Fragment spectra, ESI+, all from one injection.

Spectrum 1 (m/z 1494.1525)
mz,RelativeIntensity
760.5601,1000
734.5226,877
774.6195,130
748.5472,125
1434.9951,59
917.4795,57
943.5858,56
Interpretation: Tentative composition C80H164N2NaO16P2+. This ion alone may not settle the call. Some main peaks are unassigned, so the spectrum may be mixed. Retention 20.5 min.

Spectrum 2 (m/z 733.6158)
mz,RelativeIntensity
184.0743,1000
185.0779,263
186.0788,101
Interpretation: Tentative composition C41H84N2O6P+. The selected precursor is its M+2 isotope peak. Retention 20.6 min.

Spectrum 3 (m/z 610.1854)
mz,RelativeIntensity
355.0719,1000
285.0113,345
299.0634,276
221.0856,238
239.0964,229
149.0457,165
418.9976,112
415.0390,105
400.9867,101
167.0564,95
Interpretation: Likely siloxane background ion. Retention 20.7 min.

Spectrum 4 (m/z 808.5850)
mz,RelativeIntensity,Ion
146.9827,1000,C2H5NaO4P+
625.5204,769,
603.5383,439,C39H71O4+
749.5135,243,C41H75NaO8P+ loss of C3H9N
808.5874,91,C44H84NNaO8P+ (precursor)
467.2559,72,C23H41NaO6P+
265.2543,46,C18H33O+
Interpretation: The ion is C44H84NNaO8P+. Class: Glycerophospholipids. Retention 20.8 min.

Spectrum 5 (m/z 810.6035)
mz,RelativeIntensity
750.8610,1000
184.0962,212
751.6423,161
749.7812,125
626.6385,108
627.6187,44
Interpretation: Tentative composition C46H85NO8P+. A better scan would help confirm this. Some main peaks are unassigned, so the spectrum may be mixed. Retention 20.9 min.

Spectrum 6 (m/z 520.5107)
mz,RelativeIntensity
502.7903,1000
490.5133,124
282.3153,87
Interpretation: Tentative composition C34H66NO2+. Some main peaks are unassigned, so the spectrum may be mixed. Retention 21.0 min.

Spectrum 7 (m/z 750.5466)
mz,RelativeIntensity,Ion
184.0743,1000,C5H15NO4P+
185.0779,255,
359.2597,104,C23H35O3+
186.0788,98,
392.2942,41,C20H43NO4P+
294.3164,34,
Interpretation: Tentative composition C43H77NO7P+. Class: Glycerophospholipids. Retention 21.0 min.

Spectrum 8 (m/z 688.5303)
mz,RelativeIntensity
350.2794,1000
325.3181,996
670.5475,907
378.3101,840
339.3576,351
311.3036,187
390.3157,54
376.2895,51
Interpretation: The ion is C38H75NO7P+. A better scan would help confirm this. Some main peaks are unassigned, so the spectrum may be mixed. Retention 21.2 min.

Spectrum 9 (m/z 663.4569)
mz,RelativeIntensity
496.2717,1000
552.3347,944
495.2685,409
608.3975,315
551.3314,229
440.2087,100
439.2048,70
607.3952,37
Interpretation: Likely Tris(2,4-di-tert-butylphenyl)phosphate, CC(C)(C)c1ccc(OP(=O)(Oc2ccc(C(C)(C)C)cc2C(C)(C)C)Oc2ccc(C(C)(C)C)cc2C(C)(C)C)c(C(C)(C)C)c1 (C42H63O4P, [M+H]+). Retention 21.3 min.

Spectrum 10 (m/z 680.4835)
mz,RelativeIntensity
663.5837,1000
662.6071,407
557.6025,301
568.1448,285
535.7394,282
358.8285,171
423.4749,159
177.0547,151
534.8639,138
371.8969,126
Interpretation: The ion is C42H67NO4P+. This ion alone may not settle the call. Some main peaks are unassigned, so the spectrum may be mixed. Retention 21.4 min.

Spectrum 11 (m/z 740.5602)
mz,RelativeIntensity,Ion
146.9826,1000,C2H5NaO4P+
681.4869,848,C37H71NaO7P+ loss of C3H9N
279.2699,341,C19H35O+
535.5115,271,C35H67O3+
740.5602,145,C40H80NNaO7P+ (precursor)
557.4937,137,C35H66NaO3+
95.0860,62,C7H11+
164.0093,54,C2H8NNaO4P+
97.0653,48,C6H9O+
121.1019,46,C9H13+
Interpretation: Ion C40H80NNaO7P+, likely [M+Na]+ of C40H80NO7P; structure open. Class: Glycerophospholipids. Retention 21.5 min.

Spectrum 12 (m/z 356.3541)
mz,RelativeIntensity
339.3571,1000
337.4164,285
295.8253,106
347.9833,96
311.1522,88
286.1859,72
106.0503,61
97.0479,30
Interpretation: Tentative composition C22H46NO2+. Some main peaks are unassigned, so the spectrum may be mixed. Retention 21.5 min.

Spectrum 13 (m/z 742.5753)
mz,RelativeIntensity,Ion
683.5027,1000,C37H73NaO7P+ loss of C3H9N
537.5274,345,C35H69O3+
742.5765,302,C40H82NNaO7P+ (precursor)
146.9827,203,C2H5NaO4P+
559.5095,103,C35H68NaO3+
Interpretation: Ion C40H82NNaO7P+, likely [M+Na]+ of C40H82NO7P; structure open. Class: Glycerophospholipids. Retention 21.7 min.

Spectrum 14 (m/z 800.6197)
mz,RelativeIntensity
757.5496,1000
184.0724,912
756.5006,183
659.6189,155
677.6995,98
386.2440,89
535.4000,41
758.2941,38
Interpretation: The ion is C45H87NO8P+. Some main peaks are unassigned, so the spectrum may be mixed. Retention 21.8 min.

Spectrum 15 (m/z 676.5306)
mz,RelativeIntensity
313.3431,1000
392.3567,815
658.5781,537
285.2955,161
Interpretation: The ion is C37H75NO7P+. A better scan would help confirm this. Some main peaks are unassigned, so the spectrum may be mixed. Retention 21.8 min.

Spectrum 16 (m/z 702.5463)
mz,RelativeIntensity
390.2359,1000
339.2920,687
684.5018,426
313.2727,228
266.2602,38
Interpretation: Tentative composition C39H77NO7P+. Some main peaks are unassigned, so the spectrum may be mixed. Retention 21.9 min.

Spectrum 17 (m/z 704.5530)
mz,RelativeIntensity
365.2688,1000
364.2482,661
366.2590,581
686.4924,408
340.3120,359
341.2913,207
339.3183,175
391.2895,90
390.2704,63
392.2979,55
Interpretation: Tentative composition C39H77NO7P+. The selected precursor is its M+2 isotope peak. Retention 21.9 min.

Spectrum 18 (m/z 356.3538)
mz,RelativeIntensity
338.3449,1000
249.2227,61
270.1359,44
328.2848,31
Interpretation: The ion is C22H46NO2+. Retention 21.9 min.

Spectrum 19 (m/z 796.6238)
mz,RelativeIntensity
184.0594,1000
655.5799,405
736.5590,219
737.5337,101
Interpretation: Tentative composition C46H87NO7P+. A better scan would help confirm this. Retention 22.0 min.

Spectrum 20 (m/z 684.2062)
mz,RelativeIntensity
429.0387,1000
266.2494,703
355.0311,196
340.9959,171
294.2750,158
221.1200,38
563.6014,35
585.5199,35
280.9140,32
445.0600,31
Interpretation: Likely siloxane background ion. A better scan would help confirm this. Retention 22.0 min.

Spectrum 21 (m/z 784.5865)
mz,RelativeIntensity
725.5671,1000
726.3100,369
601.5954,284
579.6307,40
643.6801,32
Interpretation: Tentative composition C42H84NNaO8P+. A better scan would help confirm this. Retention 22.2 min.

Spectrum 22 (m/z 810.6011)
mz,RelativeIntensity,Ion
146.9827,1000,C2H5NaO4P+
627.5362,732,C39H72NaO4+
605.5542,470,C39H73O4+
751.5292,257,C41H77NaO8P+ loss of C3H9N
810.6035,109,C44H86NNaO8P+ (precursor)
467.2562,55,C23H41NaO6P+
Interpretation: The ion is C44H86NNaO8P+. A better scan would help confirm this. Retention 22.3 min.

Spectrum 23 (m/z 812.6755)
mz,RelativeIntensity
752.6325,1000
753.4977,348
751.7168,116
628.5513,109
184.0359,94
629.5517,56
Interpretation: Tentative composition C47H92N2O6P+. The selected precursor is its M+1 isotope peak. Retention 22.4 min.

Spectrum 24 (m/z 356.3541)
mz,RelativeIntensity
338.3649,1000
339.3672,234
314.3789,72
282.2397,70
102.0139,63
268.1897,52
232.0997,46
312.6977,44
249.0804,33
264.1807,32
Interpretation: The ion is C22H46NO2+. Some main peaks are unassigned, so the spectrum may be mixed. Retention 22.4 min.

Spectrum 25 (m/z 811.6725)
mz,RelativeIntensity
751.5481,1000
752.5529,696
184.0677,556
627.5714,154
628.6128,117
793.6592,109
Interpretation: Tentative composition C47H92N2O6P+. A better scan would help confirm this. Some main peaks are unassigned, so the spectrum may be mixed. Retention 22.5 min.

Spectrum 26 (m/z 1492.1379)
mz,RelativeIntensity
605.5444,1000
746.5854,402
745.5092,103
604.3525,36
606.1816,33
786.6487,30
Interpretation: Tentative composition C82H161N2O16P2+. This ion alone may not settle the call. Some main peaks are unassigned, so the spectrum may be mixed. Retention 22.5 min.

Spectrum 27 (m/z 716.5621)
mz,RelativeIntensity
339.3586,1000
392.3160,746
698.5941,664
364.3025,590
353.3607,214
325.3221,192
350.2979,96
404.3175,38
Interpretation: The ion is C40H79NO7P+. A better scan would help confirm this. Some main peaks are unassigned, so the spectrum may be mixed. Retention 22.6 min.

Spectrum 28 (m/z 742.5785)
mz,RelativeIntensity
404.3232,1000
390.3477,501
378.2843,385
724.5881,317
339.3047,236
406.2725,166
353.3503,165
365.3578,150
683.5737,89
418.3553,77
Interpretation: Tentative composition C42H81NO7P+. A better scan would help confirm this. Retention 22.7 min.

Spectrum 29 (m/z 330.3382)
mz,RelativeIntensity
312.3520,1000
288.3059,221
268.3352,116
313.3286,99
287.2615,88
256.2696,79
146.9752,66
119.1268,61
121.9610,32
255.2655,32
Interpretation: Tentative composition C20H44NO2+. Some main peaks are unassigned, so the spectrum may be mixed. Retention 22.7 min.

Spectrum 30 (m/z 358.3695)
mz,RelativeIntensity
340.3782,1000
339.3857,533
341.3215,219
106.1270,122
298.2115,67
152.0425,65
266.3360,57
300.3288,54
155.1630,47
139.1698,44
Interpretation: Tentative composition C22H48NO2+. Some main peaks are unassigned, so the spectrum may be mixed. Retention 22.8 min.

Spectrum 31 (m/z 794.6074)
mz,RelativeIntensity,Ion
146.9828,1000,C2H5NaO4P+
735.5347,867,C41H77NaO7P+ loss of C3H9N
653.5521,301,
164.0094,287,C2H8NNaO4P+
279.2701,258,C19H35O+
631.5701,227,C41H75O4+
589.5594,211,C39H73O3+
611.5414,167,
120.9669,160,
794.6082,129,C44H86NNaO7P+ (precursor)
Interpretation: A weak lead: PC O-36:2, C44H86NO7P, [M+Na]+. Retention 22.9 min.

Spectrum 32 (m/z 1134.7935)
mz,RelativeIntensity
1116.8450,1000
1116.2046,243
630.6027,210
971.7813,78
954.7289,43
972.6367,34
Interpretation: Tentative composition C60H112NO18+. A better scan would help confirm this. Some main peaks are unassigned, so the spectrum may be mixed. Retention 22.9 min.

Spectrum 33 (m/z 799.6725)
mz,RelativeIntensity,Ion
184.0451,1000,
658.6434,258,
739.5883,142,
781.7789,76,
621.6403,61,
740.5973,52,C43H83NO6P+ loss of C3H9N
185.0293,40,
Interpretation: A weak lead: PE-Cer 44:1;O3, C46H93N2O7P, [M+H-H2O]+. Retention 23.0 min.

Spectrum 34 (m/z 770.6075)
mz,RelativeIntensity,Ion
711.5339,1000,C39H77NaO7P+ loss of C3H9N
565.5587,331,C37H73O3+
770.6077,322,C42H86NNaO7P+ (precursor)
146.9826,209,C2H5NaO4P+
587.5406,103,C37H72NaO3+
712.5366,40,
Interpretation: Ion C42H86NNaO7P+, likely [M+Na]+ of C42H86NO7P; structure open. Class: Glycerophospholipids. Retention 23.0 min.

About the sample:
Sample origin: Homo sapiens
Instrument: LTQ Orbitrap Velos
Preparation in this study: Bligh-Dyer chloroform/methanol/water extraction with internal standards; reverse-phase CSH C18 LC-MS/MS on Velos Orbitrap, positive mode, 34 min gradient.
Treatment: viral protein NSP11 plasmid
Strain: HEK293T
Material: cells
Time: 48 h
Data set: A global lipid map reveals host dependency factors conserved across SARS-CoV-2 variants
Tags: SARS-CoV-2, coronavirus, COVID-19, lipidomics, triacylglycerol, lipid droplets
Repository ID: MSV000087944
